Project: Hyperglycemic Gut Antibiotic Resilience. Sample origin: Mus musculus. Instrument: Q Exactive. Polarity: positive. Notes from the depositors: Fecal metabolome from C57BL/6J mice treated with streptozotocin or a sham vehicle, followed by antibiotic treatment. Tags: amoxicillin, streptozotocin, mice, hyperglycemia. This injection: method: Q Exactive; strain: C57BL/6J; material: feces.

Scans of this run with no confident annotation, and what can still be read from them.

{"spectrum": "F1", "charge_state": "1+", "retention_time_s": 343, "selected_ion_mz": 457.3614, "mz_array": [457.3604,296.2561,285.2411,121.1005,119.0847,109.1006,107.0849,105.0692,95.0848,93.0695,85.0279,81.0695,79.0538,70.0647,69.0696,67.0537,60.0806,55.0542], "intensity_array": [100.0,10.0,8.3,8.5,14.3,11.4,16.8,12.7,22.6,17.4,95.4,18.6,9.5,9.7,12.8,13.3,13.6,12.3], "assignment": ["C25H49N2O5+ precursor","C18H34NO2+ (C7H15NO3 lost)","C17H33O3+ (C8H16N2O2 lost)","C9H13+","C9H11+","C8H13+","C8H11+","C8H9+","C7H11+","C7H9+","C4H5O2+","C6H9+","C6H7+","C4H8N+","C5H9+","C5H7+","C3H10N+","C4H7+"]}
Annotation: Tentatively the lipid CAR 16:0;O (C23H45NO5, [M+CH3CN+H]+). Another ion of the same compound would help confirm this. Confidence 0.55.

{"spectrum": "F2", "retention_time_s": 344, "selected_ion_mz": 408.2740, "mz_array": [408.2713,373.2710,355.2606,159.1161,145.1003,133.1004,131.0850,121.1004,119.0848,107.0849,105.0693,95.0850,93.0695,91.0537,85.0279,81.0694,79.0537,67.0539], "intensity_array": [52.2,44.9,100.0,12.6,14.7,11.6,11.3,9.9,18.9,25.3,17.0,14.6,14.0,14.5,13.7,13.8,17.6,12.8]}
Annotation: Small ions: 159.1161 C12H15+, 145.1003 C11H13+, 133.1004 C10H13+, 131.0850 C10H11+, 121.1004 C9H13+, 119.0848 C9H11+, 107.0849 C8H11+, 105.0693 C8H9+, 95.0850 C7H11+, 93.0695 C7H9+, 91.0537 C7H7+, 85.0279 C4H5O2+, 81.0694 C6H9+, 79.0537 C6H7+, 67.0539 C5H7+.

{"spectrum": "F3", "charge_state": "1+", "retention_time_s": 354, "selected_ion_mz": 303.1148, "mz_array": [303.1144,261.1041,245.0725,244.0776,232.0779,229.0549,220.0780,219.0702,218.0622,216.0826,213.1012,205.0542,187.0983,180.1007,172.0748,124.0751,84.0439,81.0693], "intensity_array": [100.0,24.9,7.7,57.5,16.7,19.1,31.0,22.3,32.4,7.3,8.8,9.7,32.4,41.6,10.0,10.9,8.5,6.4], "assignment": ["C16H19N2O2S+ precursor","C14H17N2OS+ (C2H2O lost)","C13H13N2OS+ (C3H6O lost)","C14H14NOS+ (C2H5NO lost)","C13H14NOS+ (C3H5NO lost)","C13H11NOS+•","C12H14NOS+ (C4H5NO lost)","C12H13NOS+•","C12H12NOS+ (C4H7NO lost)","C13H14NS+ (C3H5NO2 lost)","C13H13N2O+ (C3H6OS lost)","C11H11NOS+•","C12H13NO+•","C10H14NO2+ (C6H5NS lost)","C11H10NO+ (C5H9NOS lost)","C7H10NO+ (C9H9NOS lost)","C4H6NO+","C6H9+"]}
Annotation: Best ion formula, uncertain: C16H19N2O2S+. Confidence 0.69.

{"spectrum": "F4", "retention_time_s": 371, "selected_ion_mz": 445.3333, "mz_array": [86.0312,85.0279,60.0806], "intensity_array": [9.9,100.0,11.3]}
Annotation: Tentatively the lipid CAR 17:1;O2 (C24H45NO6, [M+H]+). The selected precursor is its M+1 isotope peak. Confidence 0.68.

{"spectrum": "F5", "charge_state": "1+", "retention_time_s": 384, "selected_ion_mz": 394.2930, "mz_array": [394.2924,335.2193,155.0092,107.0850,96.0438,95.0848,93.0695,85.0279,81.0693,69.0695,67.0539,57.0698,57.0334,55.0541], "intensity_array": [91.5,4.3,5.8,4.8,100.0,8.4,4.5,27.7,9.3,5.6,7.9,8.4,5.5,4.5], "assignment": ["C23H40NO4+ precursor","C20H31O4+ (C3H9N lost)","","C8H11+","C5H6NO+","C7H11+","C7H9+","C4H5O2+","C6H9+","C5H9+","C5H7+","C4H9+","C3H5O+","C4H7+"]}
Annotation: Best ion formula, uncertain: C23H40NO4+. Confidence 0.79.

{"spectrum": "F6", "retention_time_s": 397, "selected_ion_mz": 297.1431, "mz_array": [297.1425,279.2301,261.2197,135.1161,123.1161,121.1005,109.1006,107.0850,95.0850,93.0694,84.0803,83.0850,81.0694,79.0538,71.0487,69.0695,67.0539,55.0541], "intensity_array": [43.8,76.6,21.9,17.2,19.3,22.0,45.6,21.7,92.6,32.5,22.6,17.4,100.0,23.1,17.5,31.9,73.2,24.3], "assignment": ["C14H21N2O5+ precursor","","","C10H15+ (C4H6N2O5 lost)","C9H15+ (C5H6N2O5 lost)","C9H13+ (C5H8N2O5 lost)","C8H13+ (C6H8N2O5 lost)","C8H11+ (C6H10N2O5 lost)","C7H11+","C7H9+","C5H10N+","C6H11+","C6H9+","C6H7+","C4H7O+","C5H9+","C5H7+","C4H7+"]}
Annotation: C14H21N2O5+; most likely C14H20N2O5 as [M+H]+. No structure assigned. Class: Carboxylic acids and derivatives. A better scan would help confirm this. Confidence 0.89.
Chance of each structure for C14H20N2O5 [M+H]+: CC(=O)NC(CCCCn1ccc(=O)c(O)c1C)C(=O)O (in silico): 0.08; CC(=O)NC(CCCCn1cc(O)c(=O)cc1C)C(=O)O (in silico): 0.05; other: 0.87

{"spectrum": "F7", "retention_time_s": 401, "selected_ion_mz": 454.2987, "mz_array": [275.2201,257.2094,183.1737,155.0096,109.1007,98.9838,97.1007,95.0851,85.1006,85.0282,83.0850,81.0693,71.0850,69.0696,67.0539,57.0698,57.0334,55.0541], "intensity_array": [24.8,100.0,29.1,24.1,23.3,20.1,8.3,38.4,17.0,7.3,13.1,22.2,26.1,12.5,18.2,54.9,9.5,7.3], "assignment": ["C15H31O4+ (C6H13NO5 lost)","C15H29O3+ (C6H15NO6 lost)","C12H23O+","","C8H13+","","C7H13+","C7H11+","C6H13+","C4H5O2+","C6H11+","C6H9+","C5H11+","C5H9+","C5H7+","C4H9+","C3H5O+","C4H7+"]}
Annotation: Probably MGMG 12:0, C21H40O9, as [M+NH4]+. Confidence 0.77.

{"spectrum": "F8", "charge_state": "1+", "retention_time_s": 404, "selected_ion_mz": 588.3120, "mz_array": [438.7242,368.1956,286.0668,285.2407,268.0558,243.0243,207.0031,182.0794,171.0047,117.9774,109.0278,98.9835,95.0850,86.0593,84.0803,81.0332,62.0598,55.0540], "intensity_array": [5.3,6.5,100.0,11.5,16.6,10.8,11.1,5.3,6.5,4.9,23.1,19.8,5.6,11.4,14.6,8.5,14.2,4.9], "assignment": ["","","C8H17NO8P+","C17H33O3+","C8H15NO7P+","C6H12O8P+","C6H8O6P+","C9H12NO3+","C3H8O6P+","C2NO5+","C6H5O2+","H4O4P+","C7H11+","C4H8NO+","C5H10N+","C5H5O+","C2H8NO+","C4H7+"]}
Annotation: Best ion formula, uncertain: C25H51NO12P+. Confidence 0.71.

{"spectrum": "F9", "charge_state": "1+", "retention_time_s": 407, "selected_ion_mz": 455.2743, "mz_array": [229.0456,173.0202,155.0095,119.0849,109.1003,107.0847,105.0693,98.9836,97.1006,95.0850,93.0696,83.0850,81.0695,69.0695,67.0539,57.0698,57.0334,55.0542], "intensity_array": [18.3,15.8,94.9,10.1,6.9,6.4,8.4,100.0,7.7,16.1,7.9,10.4,10.9,14.9,6.4,9.8,14.3,7.8], "assignment": ["C6H14O7P+","C3H10O6P+","C3H8O5P+","C9H11+","C8H13+","C8H11+","C8H9+","H4O4P+","C7H13+","C7H11+","C7H9+","C6H11+","C6H9+","C5H9+","C5H7+","C4H9+","C3H5O+","C4H7+"]}
Annotation: Tentatively the lipid LPG O-15:1 (C21H43O8P, [M+H]+). Confidence 0.69.

{"spectrum": "F10", "retention_time_s": 419, "selected_ion_mz": 297.1432, "mz_array": [297.1426,279.2300,261.2196,135.1162,123.1161,121.1005,109.1006,107.0850,95.0850,93.0694,84.0803,83.0850,81.0694,79.0537,71.0488,69.0695,67.0539,55.0541], "intensity_array": [40.4,79.1,24.4,18.0,19.9,21.0,46.8,21.6,97.6,28.4,24.9,18.5,100.0,19.9,14.7,35.0,79.5,26.8], "assignment": ["C14H21N2O5+ precursor","","","C10H15+ (C4H6N2O5 lost)","C9H15+ (C5H6N2O5 lost)","C9H13+ (C5H8N2O5 lost)","C8H13+ (C6H8N2O5 lost)","C8H11+ (C6H10N2O5 lost)","C7H11+","C7H9+","C5H10N+","C6H11+","C6H9+","C6H7+","C4H7O+","C5H9+","C5H7+","C4H7+"]}
Annotation: C14H21N2O5+; most likely C14H20N2O5 as [M+H]+. No structure assigned. Class: Carboxylic acids and derivatives. A better scan would help confirm this. Confidence 0.88.
Chance of each structure for C14H20N2O5 [M+H]+: CC(=O)NC(CCCCn1ccc(=O)c(O)c1C)C(=O)O (in silico): 0.08; CC(=O)NC(CCCCn1cc(O)c(=O)cc1C)C(=O)O (in silico): 0.05; other: 0.87

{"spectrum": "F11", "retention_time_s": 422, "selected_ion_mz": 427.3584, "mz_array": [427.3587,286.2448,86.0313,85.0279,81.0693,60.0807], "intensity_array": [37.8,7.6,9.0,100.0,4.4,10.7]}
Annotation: Best ion formula, uncertain: C25H48NO4+. The selected precursor is its M+1 isotope peak. Confidence 0.82.

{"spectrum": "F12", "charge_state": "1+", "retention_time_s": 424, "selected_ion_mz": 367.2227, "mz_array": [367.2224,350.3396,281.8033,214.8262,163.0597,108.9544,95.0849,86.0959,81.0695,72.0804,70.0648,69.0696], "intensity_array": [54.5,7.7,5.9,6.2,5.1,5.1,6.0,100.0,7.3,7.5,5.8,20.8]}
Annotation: Small ions: 95.0849 C7H11+, 86.0959 C5H12N+, 81.0695 C6H9+, 72.0804 C4H10N+, 70.0648 C4H8N+, 69.0696 C5H9+.

{"spectrum": "F13", "retention_time_s": 444, "selected_ion_mz": 506.3579, "mz_array": [506.3548,184.0723,124.9991,104.1064,86.0959,71.0726,60.0806], "intensity_array": [20.5,17.0,14.9,100.0,27.2,4.3,9.9], "assignment": ["C26H53NO6P+ precursor","C5H15NO4P+","C2H6O4P+","C5H14NO+","C5H12N+","","C3H10N+"]}
Annotation: Probably LPC O-18:2, C26H52NO6P, as [M+H]+. Confidence 0.77.

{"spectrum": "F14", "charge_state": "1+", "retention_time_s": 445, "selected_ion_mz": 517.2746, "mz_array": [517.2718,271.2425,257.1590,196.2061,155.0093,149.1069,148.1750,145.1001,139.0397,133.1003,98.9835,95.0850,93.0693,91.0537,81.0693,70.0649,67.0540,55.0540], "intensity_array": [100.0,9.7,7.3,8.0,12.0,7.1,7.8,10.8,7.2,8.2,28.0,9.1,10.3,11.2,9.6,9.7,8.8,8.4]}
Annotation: Small ions: 149.1069 C9H13N2+, 145.1001 C11H13+, 133.1003 C10H13+, 95.0850 C7H11+, 93.0693 C7H9+, 91.0537 C7H7+, 81.0693 C6H9+, 70.0649 C4H8N+, 67.0540 C5H7+, 55.0540 C4H7+.

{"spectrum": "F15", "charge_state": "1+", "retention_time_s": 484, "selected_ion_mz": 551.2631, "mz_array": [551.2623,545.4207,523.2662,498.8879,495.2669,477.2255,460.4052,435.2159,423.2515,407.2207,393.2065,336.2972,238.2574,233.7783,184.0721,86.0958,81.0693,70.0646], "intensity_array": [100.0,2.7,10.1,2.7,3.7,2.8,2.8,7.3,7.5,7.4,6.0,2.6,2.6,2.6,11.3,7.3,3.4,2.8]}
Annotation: Small ions: 86.0958 C5H12N+, 81.0693 C6H9+, 70.0646 C4H8N+.

{"spectrum": "F16", "retention_time_s": 495, "selected_ion_mz": 448.3187, "mz_array": [430.3415,412.3286,191.1055,152.0821,151.0745,150.0667,145.1003,138.0908,131.0851,122.0717,121.0641,105.0693,95.0849,93.0695,91.0537,81.0694,79.0537,67.0539], "intensity_array": [67.8,14.8,17.8,8.0,100.0,23.2,8.6,13.2,9.3,8.6,80.7,33.9,10.1,16.7,15.4,10.2,13.7,12.7], "assignment": ["","","C12H15O2+","","C9H11O2+","C9H10O2+•","C11H13+","C8H12NO+","C10H11+","","C8H9O+","C8H9+","C7H11+","C7H9+","C7H7+","C6H9+","C6H7+","C5H7+"]}
Annotation: C30H42NO2+; most likely C30H41NO2 as [M+H]+. No structure assigned. Confidence 0.71.

{"spectrum": "F17", "charge_state": "1+", "retention_time_s": 508, "selected_ion_mz": 530.3446, "mz_array": [485.2872,313.2712,189.1110,171.1005,153.0903,149.0952,133.1004,127.0746,111.0799,109.0641,91.0537,85.0643,81.0695,79.0539,69.0696,69.0332,57.0698,57.0334], "intensity_array": [4.1,10.6,18.7,16.4,7.1,24.7,100.0,7.6,7.5,4.5,18.6,12.5,6.1,6.1,5.0,5.5,11.1,4.6], "assignment": ["C29H41O6+ (C2H7N lost)","C19H37O3+","C9H17O4+","C9H15O3+","C9H13O2+","C10H13O+","C10H13+","C7H11O2+","C7H11O+","C7H9O+","C7H7+","C5H9O+","C6H9+","C6H7+","C5H9+","C4H5O+","C4H9+","C3H5O+"]}
Annotation: C31H48NO6+; most likely C31H44O6 as [M+NH4]+. No structure assigned. Class: Benzene and substituted derivatives. Confidence 0.89.

{"spectrum": "F18", "retention_time_s": 516, "selected_ion_mz": 510.3663, "mz_array": [369.3489,339.2862,338.2751,313.2723,155.0095,147.1162,142.0256,109.1006,98.9834,95.0849,83.0849,81.0695,71.0851,70.0647,69.0695,67.0540,57.0697,55.0542], "intensity_array": [38.8,64.6,15.2,29.2,15.3,18.0,100.0,23.9,20.0,34.9,25.5,33.2,20.0,21.4,32.4,22.3,29.0,16.9], "assignment": ["C27H45+ (C2H8NO4P lost)","","","","","C11H15+","C2H9NO4P+","C8H13+","H4O4P+","C7H11+","C6H11+","C6H9+","C5H11+","C4H8N+","C5H9+","C5H7+","C4H9+","C4H7+"]}
Annotation: [M+H]+ of C29H52NO4P; a weak lead is CC(C)CCCC(C)C1CCC2C3CC=C4CC(OP(=O)(O)OCCN)CCC4(C)C3CCC12C or something close to it. A better scan would help confirm this. Confidence 0.70.
Chance of each structure for C29H52NO4P [M+H]+: CC(C)CCCC(C)C1CCC2C3CC=C4CC(OP(=O)(O)OCCN)CCC4(C)C3CCC12C: 0.27; other: 0.73

{"spectrum": "F19", "charge_state": "1+", "retention_time_s": 524, "selected_ion_mz": 640.5519, "mz_array": [281.2471,279.2320,263.2371,261.2216,179.1432,137.1325,135.1172,133.1011,123.1168,121.1015,109.1012,97.1012,95.0856,93.0700,83.0855,81.0699,69.0700,67.0544], "intensity_array": [17.4,100.0,13.0,35.4,13.0,15.1,17.7,13.5,25.1,21.2,45.4,12.7,72.1,17.0,18.4,77.6,15.2,43.8], "assignment": ["","","","","","C10H17+","","C10H13+","C9H15+","C9H13+","C8H13+","C7H13+","C7H11+","C7H9+","C6H11+","C6H9+","C5H9+","C5H7+"]}
Annotation: C38H74NO6+; most likely C38H70O6 as [M+NH4]+. No structure assigned. Confidence 0.75.

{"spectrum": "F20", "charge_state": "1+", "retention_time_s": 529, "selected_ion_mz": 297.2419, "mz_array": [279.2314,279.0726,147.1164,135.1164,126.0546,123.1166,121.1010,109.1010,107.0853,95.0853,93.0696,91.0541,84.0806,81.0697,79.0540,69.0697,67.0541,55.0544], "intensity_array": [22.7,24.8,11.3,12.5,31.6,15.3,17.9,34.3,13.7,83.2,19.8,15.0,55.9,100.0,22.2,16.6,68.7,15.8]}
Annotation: Precursor loses H2O to 279.2314. Small ions: 135.1164 C10H15+, 123.1166 C9H15+, 121.1010 C9H13+, 109.1010 C8H13+, 107.0853 C8H11+, 95.0853 C7H11+, 93.0696 C7H9+, 91.0541 C7H7+, 84.0806 C5H10N+, 81.0697 C6H9+, 79.0540 C6H7+, 69.0697 C5H9+, 67.0541 C5H7+, 55.0544 C4H7+.

{"spectrum": "F21", "charge_state": "1+", "retention_time_s": 536, "selected_ion_mz": 688.6077, "mz_array": [331.2840,313.2730,239.2368,123.1163,109.1011,97.1010,95.0853,85.1009,83.0854,81.0697,75.0439,71.0854,69.0698,67.0542,57.0700,57.0336,55.0544], "intensity_array": [5.9,100.0,14.1,5.9,11.3,7.3,23.0,10.3,12.9,14.4,6.7,21.4,8.8,10.3,32.0,8.9,6.5], "assignment": ["","C19H37O3+","","C9H15+","C8H13+","C7H13+","C7H11+","C6H13+","C6H11+","C6H9+","C3H7O2+","C5H11+","C5H9+","C5H7+","C4H9+","C3H5O+","C4H7+"]}
Annotation: C40H82NO7+; most likely C40H78O7 as [M+NH4]+. No structure assigned. Class: Glycerolipids. Confidence 0.90.
Chance of each structure for C40H78O7 [M+NH4]+: CCCCCCCCCCCCCCCCCC(=O)OCC(O)COCC(O)COC(=O)CCCCCCCCCCCCCCC (in silico): 0.06; CCCCCCCCCCCCCCCCCC(=O)OCC(COC(=O)CCCCCCCCCCCCCCC)OCC(O)CO: 0.04; CCCCCCCCCCCCCCCCCC(=O)OCC(CO)OC(CO)COC(=O)CCCCCCCCCCCCCCC: 0.04; other: 0.86

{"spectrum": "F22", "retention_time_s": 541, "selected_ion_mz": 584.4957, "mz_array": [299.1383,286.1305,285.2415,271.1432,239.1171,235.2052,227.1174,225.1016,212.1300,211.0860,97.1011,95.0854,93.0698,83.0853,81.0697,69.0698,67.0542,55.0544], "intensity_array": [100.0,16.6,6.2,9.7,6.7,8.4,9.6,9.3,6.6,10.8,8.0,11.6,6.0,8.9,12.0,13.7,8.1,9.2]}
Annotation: Small ions: 97.1011 C7H13+, 95.0854 C7H11+, 93.0698 C7H9+, 83.0853 C6H11+, 81.0697 C6H9+, 69.0698 C5H9+, 67.0542 C5H7+, 55.0544 C4H7+.

{"spectrum": "F23", "charge_state": "1+", "retention_time_s": 547, "selected_ion_mz": 538.4021, "mz_array": [523.3677,436.2123,400.2835,372.2531,258.1853,230.1535,161.1322,155.0105,147.1166,142.0263,109.1011,105.0701,98.9843,95.0858,81.0697,69.0702,67.0539], "intensity_array": [11.2,14.4,25.5,14.1,39.4,10.7,13.7,13.7,16.4,100.0,12.4,10.0,15.9,19.2,21.2,12.1,10.2], "assignment": ["","","","","","C15H20NO+","C12H17+","","C11H15+","C2H9NO4P+","C8H13+","C8H9+","H4O4P+","C7H11+","C6H9+","C5H9+","C5H7+"]}
Annotation: C31H57NO4P+; most likely C31H56NO4P as [M+H]+. No structure assigned. A better scan would help confirm this. Confidence 0.73.
Chance of each structure: CCC(CCC(C)C1CCC2C3CC=C4CC(OP(=O)(O)OCCN)CCC4(C)C3CCC12C)C(C)C as [M+H]+: 0.07; C=COP(=O)(OCC)OC1CCC2(C)C(=CCC3C2CCC2(C)C(C(C)CCCC(C)C)CCC32)C1 as [M+NH4]+: 0.03; other: 0.90

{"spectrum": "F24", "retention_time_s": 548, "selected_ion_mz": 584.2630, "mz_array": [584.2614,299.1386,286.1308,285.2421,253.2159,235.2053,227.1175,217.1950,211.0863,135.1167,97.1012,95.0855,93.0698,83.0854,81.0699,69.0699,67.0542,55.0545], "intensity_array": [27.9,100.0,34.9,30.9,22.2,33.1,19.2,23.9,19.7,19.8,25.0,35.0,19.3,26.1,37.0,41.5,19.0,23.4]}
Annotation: Small ions: 135.1167 C10H15+, 97.1012 C7H13+, 95.0855 C7H11+, 93.0698 C7H9+, 83.0854 C6H11+, 81.0699 C6H9+, 69.0699 C5H9+, 67.0542 C5H7+, 55.0545 C4H7+.

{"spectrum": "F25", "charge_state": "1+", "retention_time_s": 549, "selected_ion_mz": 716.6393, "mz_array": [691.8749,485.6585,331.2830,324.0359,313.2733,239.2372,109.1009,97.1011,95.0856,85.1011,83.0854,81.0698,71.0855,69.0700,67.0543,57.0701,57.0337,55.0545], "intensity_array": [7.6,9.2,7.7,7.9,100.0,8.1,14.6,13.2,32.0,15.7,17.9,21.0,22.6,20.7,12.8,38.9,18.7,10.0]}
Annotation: Small ions: 109.1009 C8H13+, 97.1011 C7H13+, 95.0856 C7H11+, 85.1011 C6H13+, 83.0854 C6H11+, 81.0698 C6H9+, 71.0855 C5H11+, 69.0700 C5H9+, 67.0543 C5H7+, 57.0701 C4H9+, 57.0337 C3H5O+, 55.0545 C4H7+.

{"spectrum": "F26", "retention_time_s": 588, "selected_ion_mz": 171.1857, "mz_array": [166.0228,130.1587,130.0695,128.1435,100.1121,89.0710,86.0129,83.0854,72.0806,72.0444,55.0544], "intensity_array": [4.1,7.9,4.1,7.6,100.0,46.4,4.0,14.1,9.5,58.5,11.7], "assignment": ["","C8H20N+ (C2H3N lost)","","C8H18N+ (C2H5N lost)","C6H14N+ (C4H9N lost)","","","C6H11+ (C4H12N2 lost)","C4H10N+ (C6H13N lost)","","C4H7+ (C6H16N2 lost)"]}
Annotation: C10H23N2+; most likely C10H22N2 as [M+H]+. No structure assigned. Confidence 0.86.

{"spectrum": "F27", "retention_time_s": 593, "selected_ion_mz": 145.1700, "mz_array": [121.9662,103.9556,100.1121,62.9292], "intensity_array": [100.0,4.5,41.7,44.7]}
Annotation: C8H21N2+; most likely C8H20N2 as [M+H]+. No structure assigned. Some main peaks are unassigned, so the spectrum may be mixed.
